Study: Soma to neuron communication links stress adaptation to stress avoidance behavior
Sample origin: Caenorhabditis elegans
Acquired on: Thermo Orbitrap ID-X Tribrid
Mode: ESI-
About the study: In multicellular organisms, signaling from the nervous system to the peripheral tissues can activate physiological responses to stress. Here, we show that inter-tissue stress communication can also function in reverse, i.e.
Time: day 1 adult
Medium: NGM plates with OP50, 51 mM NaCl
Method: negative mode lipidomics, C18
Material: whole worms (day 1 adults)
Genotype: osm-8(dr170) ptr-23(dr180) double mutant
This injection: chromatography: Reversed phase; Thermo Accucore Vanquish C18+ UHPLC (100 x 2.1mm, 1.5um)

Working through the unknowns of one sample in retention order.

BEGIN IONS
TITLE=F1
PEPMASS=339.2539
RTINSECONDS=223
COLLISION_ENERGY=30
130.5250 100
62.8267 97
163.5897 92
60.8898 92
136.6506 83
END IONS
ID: The ion is C20H35O4-. This scan alone may not settle the call. The spectrum may be mixed.

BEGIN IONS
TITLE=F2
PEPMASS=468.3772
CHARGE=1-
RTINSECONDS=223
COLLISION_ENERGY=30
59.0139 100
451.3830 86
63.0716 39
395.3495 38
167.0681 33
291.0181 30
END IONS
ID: Tentative composition C28H51O5-. The selected precursor is its M+1 isotope peak.

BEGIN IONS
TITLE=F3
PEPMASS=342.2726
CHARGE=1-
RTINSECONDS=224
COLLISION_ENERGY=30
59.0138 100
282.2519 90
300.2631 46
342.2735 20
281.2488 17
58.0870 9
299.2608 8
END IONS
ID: The ion is C20H37O4-. The selected precursor is its M+1 isotope peak.

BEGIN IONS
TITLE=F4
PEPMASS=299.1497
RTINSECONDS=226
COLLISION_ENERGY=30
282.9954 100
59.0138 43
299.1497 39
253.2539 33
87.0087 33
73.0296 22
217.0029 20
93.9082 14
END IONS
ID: The ion is C15H23O6-. Another ion of the same compound would help confirm this. The spectrum may be mixed.

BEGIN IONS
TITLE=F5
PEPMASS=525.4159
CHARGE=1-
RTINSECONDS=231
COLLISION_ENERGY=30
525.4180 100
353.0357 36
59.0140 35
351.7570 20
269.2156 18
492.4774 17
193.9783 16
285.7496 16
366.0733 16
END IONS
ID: Tentative composition C31H57O6-. This scan alone may not settle the call. Much of the strong signal is not assigned to this ion.

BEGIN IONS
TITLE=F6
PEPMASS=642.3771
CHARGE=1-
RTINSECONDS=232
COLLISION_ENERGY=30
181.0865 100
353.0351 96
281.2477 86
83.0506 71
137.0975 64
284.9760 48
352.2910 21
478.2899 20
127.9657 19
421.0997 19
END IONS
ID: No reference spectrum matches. Formula: undetermined.

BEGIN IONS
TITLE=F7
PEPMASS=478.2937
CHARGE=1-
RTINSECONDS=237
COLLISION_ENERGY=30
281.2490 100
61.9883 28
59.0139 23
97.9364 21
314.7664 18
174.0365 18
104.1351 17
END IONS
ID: Tentative composition C23H45NO7P-. Confidence 0.86.
Peak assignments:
59.0139: C2H3O2-
281.2490: C18H33O2-

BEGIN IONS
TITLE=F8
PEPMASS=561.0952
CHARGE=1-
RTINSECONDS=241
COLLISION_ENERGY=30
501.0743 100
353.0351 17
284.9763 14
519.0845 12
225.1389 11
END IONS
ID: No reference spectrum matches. Formula: undetermined. Mass differences fit C2H2O to 519.0845, C2H4O2 to 501.0743.
